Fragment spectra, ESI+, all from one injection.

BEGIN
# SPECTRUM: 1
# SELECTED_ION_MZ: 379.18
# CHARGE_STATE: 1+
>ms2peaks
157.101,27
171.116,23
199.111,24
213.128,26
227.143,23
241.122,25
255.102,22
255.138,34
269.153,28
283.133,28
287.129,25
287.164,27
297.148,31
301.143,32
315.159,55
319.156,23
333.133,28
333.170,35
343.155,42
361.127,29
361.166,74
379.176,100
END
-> Reads as calcium adduct ion (CaC16H34NO4Cl+). (p = 0.55). Elutes at 6.0 min.

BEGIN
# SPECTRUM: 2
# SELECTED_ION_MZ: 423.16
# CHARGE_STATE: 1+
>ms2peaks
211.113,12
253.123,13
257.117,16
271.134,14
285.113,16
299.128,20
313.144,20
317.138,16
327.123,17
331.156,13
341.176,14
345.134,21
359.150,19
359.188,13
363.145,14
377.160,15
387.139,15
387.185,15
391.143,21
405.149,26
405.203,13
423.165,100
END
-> Likely metal adduct ion. (p = 0.60). Elutes at 6.0 min.

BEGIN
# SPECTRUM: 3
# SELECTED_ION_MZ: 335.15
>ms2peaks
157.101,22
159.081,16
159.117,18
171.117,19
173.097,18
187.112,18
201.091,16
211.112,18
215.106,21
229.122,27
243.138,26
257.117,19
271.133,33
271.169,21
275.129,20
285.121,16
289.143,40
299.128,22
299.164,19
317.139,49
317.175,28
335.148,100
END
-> By mass alone: 171.117 C13H15+, 159.117 C12H15+. No confident formula. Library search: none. Elutes at 6.0 min.

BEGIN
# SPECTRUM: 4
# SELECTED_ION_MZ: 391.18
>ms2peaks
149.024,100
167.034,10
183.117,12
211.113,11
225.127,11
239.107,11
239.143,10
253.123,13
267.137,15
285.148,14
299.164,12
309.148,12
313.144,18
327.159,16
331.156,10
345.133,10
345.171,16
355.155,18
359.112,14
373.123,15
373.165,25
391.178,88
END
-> No confident formula. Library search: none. Elutes at 6.1 min.

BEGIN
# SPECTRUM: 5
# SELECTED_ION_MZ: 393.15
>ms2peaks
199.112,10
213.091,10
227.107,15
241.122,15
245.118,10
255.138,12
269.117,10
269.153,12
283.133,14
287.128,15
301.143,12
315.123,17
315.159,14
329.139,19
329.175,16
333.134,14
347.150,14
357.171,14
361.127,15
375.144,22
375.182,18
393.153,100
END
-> Reads as calcium adduct ion (CaC15H31NO6S+). (p = 0.59). Elutes at 6.1 min.

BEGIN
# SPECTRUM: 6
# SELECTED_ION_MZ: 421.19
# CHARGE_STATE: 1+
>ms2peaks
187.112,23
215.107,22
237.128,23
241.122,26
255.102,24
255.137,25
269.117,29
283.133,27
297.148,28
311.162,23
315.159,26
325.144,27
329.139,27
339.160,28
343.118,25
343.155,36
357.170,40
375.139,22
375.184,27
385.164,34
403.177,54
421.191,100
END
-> Likely metal adduct ion. (p = 0.62). Elutes at 6.2 min.

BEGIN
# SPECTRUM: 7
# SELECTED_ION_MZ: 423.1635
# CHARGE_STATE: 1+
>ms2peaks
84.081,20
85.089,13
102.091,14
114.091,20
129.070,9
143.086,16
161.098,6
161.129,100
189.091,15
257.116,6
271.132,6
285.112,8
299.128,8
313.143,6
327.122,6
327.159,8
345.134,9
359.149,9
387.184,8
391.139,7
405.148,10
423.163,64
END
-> By mass alone: 161.129 C7H17N2O2+, 143.086 C11H11+, 129.070 C10H9+, 114.091 C6H12NO+, 102.091 C5H12NO+, 84.081 C5H10N+. Commonly read as 84.081 (lysine or pipecolate immonium), though other structures fit. No confident formula. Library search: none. Elutes at 6.2 min.

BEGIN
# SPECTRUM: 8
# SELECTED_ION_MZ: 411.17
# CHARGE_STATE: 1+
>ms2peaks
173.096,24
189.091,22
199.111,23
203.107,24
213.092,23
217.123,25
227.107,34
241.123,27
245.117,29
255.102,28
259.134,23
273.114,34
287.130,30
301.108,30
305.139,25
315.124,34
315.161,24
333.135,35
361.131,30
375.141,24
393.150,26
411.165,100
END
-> Reads as calcium adduct ion (CaC16H34NO6Cl+). (p = 0.74). Elutes at 6.2 min.

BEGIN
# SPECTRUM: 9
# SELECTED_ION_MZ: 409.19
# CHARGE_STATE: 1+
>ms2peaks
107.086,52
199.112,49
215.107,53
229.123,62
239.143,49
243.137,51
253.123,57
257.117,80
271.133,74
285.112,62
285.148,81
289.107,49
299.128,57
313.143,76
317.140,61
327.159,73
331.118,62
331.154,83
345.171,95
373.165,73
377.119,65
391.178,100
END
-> Reads as calcium adduct ion (CaC17H36NO5Cl+). (p = 0.80). Elutes at 6.3 min.

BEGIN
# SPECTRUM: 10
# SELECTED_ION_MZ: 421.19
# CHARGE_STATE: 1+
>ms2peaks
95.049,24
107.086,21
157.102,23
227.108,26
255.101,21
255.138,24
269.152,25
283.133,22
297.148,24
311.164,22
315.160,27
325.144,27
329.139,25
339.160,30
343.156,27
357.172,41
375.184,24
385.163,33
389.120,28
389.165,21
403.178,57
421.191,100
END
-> Reads as calcium adduct ion (CaC18H36NO5Cl+). (p = 0.57). Elutes at 6.3 min.

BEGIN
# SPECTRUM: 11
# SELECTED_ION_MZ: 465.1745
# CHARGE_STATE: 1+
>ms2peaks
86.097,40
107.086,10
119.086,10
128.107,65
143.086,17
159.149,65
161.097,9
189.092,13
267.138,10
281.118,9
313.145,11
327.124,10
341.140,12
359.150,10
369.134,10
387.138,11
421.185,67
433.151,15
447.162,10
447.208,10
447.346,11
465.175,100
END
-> By mass alone: 159.149 C8H19N2O+, 143.086 C11H11+, 128.107 C7H14NO+, 119.086 C9H11+, 107.086 C8H11+, 86.097 C5H12N+. Commonly read as 86.097 (leucine or isoleucine immonium), though other structures fit. No confident formula. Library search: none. Elutes at 6.3 min.

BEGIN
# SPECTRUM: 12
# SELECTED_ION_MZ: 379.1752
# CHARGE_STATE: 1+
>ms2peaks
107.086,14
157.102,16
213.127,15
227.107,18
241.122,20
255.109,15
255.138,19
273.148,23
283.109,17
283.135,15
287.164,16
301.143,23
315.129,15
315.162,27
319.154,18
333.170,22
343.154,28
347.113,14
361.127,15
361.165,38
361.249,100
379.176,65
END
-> By mass alone: 107.086 C8H11+. No confident formula. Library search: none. Elutes at 6.3 min.

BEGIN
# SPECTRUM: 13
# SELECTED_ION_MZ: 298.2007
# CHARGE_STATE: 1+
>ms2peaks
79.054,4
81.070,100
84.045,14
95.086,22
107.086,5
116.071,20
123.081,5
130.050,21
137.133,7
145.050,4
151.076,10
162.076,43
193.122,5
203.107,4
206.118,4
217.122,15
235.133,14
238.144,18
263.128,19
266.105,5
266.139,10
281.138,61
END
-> By mass alone: 137.133 C10H17+, 130.050 C5H8NO3+, 116.071 C5H10NO2+, 95.086 C7H11+, 84.045 C4H6NO+, 81.070 C6H9+. No confident formula. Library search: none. Elutes at 6.3 min.

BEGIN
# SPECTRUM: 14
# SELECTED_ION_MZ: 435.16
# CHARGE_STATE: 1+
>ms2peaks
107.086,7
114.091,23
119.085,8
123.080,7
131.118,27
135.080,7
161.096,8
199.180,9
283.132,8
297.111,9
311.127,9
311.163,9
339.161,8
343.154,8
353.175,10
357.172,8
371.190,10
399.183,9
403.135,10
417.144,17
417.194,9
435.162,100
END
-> By mass alone: 131.118 C6H15N2O+, 119.085 C9H11+, 114.091 C6H12NO+, 107.086 C8H11+. No confident formula. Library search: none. Elutes at 6.4 min.

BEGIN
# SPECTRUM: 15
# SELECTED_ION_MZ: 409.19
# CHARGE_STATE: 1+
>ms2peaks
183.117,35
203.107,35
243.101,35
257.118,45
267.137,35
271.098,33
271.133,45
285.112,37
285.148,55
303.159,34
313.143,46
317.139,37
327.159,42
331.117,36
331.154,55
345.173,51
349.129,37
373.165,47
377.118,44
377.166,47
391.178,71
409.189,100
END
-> Reads as calcium adduct ion (CaC17H36NO5Cl+). (p = 0.80). Elutes at 6.4 min.

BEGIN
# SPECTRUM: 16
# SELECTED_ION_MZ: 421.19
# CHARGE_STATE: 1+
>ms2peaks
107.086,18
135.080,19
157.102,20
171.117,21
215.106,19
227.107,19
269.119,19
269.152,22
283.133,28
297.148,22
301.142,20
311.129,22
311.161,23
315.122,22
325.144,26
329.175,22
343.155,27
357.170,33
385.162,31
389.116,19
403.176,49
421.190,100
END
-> Likely metal adduct ion. (p = 0.62). Elutes at 6.4 min.

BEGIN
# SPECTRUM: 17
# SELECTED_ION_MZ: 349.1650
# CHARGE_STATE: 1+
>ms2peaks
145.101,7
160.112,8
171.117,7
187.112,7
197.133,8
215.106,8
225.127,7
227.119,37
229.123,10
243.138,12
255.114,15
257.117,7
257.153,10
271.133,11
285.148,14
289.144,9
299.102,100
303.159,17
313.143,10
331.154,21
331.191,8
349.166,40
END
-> By mass alone: 171.117 C13H15+, 160.112 C11H14N+. No confident formula. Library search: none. Elutes at 6.4 min.

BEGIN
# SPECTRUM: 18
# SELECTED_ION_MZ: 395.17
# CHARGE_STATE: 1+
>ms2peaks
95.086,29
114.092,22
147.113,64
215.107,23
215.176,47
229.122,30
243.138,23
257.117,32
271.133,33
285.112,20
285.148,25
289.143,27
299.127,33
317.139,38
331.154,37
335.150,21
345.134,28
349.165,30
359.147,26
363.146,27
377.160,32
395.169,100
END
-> By mass alone: 147.113 C6H15N2O2+, 114.092 C6H12NO+, 95.086 C7H11+. No confident formula. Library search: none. Elutes at 6.5 min.

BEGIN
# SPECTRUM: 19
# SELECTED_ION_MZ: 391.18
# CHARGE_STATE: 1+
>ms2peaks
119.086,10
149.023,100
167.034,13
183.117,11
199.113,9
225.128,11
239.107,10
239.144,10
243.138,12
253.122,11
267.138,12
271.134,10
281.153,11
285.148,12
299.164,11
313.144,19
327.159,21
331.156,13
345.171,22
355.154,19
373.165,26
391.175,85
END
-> Reads as calcium adduct ion (CaC17H34NO4Cl+). (p = 0.56). Elutes at 6.5 min.

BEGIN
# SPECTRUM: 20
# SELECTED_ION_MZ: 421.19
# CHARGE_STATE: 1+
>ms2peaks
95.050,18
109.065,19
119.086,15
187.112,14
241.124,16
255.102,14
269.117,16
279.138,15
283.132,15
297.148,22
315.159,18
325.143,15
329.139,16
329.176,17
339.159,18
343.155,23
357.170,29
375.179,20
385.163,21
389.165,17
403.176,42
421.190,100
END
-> Likely metal adduct ion. (p = 0.62). Elutes at 6.6 min.

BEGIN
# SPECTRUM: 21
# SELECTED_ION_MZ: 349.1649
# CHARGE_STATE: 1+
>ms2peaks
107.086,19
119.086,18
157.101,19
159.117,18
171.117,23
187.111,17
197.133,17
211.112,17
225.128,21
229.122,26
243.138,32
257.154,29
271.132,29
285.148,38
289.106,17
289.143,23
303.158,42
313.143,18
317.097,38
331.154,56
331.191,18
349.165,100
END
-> By mass alone: 171.117 C13H15+, 159.117 C12H15+, 119.086 C9H11+, 107.086 C8H11+. No confident formula. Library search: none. Elutes at 6.6 min.

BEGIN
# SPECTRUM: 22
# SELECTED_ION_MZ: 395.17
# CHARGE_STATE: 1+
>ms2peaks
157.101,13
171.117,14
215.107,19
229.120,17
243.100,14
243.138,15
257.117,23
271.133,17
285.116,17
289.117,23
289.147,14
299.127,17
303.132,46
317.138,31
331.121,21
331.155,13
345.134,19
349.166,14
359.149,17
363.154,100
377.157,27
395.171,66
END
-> By mass alone: 171.117 C13H15+. No confident formula. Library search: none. Elutes at 6.7 min.

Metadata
Source given for the study: environmental samples
Instrument: Q Exactive
Method: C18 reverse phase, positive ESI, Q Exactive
Latitude and longitude as deposited: 34.85 N, 121.53 W
Extract: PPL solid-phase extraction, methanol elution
Material: seawater dissolved organic matter
Study: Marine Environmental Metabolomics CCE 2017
Keywords: Metabolomics, Dissolved Organic Matter, DOM, Environmental Metabolomics
